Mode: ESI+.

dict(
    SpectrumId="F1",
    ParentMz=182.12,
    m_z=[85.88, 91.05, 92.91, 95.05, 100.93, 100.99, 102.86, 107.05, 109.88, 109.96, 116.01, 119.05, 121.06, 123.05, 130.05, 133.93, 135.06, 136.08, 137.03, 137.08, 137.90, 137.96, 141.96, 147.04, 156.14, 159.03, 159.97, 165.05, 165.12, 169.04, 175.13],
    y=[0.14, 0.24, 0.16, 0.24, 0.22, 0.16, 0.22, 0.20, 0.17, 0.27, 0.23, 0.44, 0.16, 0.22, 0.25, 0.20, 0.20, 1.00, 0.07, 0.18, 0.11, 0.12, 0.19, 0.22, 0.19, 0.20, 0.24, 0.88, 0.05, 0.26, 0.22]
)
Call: Main product ions: 136.08 C8H10NO+, 119.05 C8H7O+. Best ion formula, uncertain: C10H16NO2+. tR 19 s.

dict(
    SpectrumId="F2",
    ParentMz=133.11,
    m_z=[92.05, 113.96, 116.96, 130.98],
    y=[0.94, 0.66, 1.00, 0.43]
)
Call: Best ion formula, uncertain: C7H17S+. tR 145 s.

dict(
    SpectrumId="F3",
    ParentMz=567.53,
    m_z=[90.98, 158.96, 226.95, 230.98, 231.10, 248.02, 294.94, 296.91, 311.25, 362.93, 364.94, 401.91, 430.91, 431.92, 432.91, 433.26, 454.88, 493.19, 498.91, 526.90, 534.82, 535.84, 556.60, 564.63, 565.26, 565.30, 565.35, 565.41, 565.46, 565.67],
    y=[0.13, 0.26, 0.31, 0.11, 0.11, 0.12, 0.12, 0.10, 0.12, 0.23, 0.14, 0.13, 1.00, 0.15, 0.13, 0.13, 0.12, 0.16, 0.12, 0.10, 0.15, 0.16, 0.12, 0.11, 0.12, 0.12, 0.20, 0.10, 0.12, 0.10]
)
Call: Reads as inorganic or metal-containing ion. Estimated probability 0.65. tR 555 s.

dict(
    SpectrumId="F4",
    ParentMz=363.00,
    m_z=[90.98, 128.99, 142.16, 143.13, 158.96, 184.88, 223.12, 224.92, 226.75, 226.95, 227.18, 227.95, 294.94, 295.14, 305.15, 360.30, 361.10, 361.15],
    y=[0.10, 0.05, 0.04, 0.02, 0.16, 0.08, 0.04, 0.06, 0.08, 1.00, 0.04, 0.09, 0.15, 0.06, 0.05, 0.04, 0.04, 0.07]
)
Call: Reads as inorganic or metal-containing ion. Estimated probability 0.80. tR 564 s.

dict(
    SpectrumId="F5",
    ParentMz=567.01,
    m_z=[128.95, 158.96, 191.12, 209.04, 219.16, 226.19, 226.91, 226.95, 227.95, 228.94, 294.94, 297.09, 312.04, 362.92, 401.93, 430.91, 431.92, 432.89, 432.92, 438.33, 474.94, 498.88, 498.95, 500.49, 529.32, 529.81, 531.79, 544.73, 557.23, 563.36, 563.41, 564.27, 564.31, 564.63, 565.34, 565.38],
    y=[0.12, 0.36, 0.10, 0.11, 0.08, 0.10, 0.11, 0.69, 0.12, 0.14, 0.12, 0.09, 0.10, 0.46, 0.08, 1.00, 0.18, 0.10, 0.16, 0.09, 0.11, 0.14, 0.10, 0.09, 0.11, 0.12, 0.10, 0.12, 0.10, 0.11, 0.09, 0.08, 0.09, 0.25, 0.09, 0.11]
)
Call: Reads as inorganic or metal-containing ion. Estimated probability 0.65. tR 594 s.

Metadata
Source: Homo sapiens
Instrument: maXis
Sample: material: skin swab; method: electrospray ionization (positive), C18 reverse phase, maXis Impact; extract: ethanol-water (1:1); clinical group: healthy
Title: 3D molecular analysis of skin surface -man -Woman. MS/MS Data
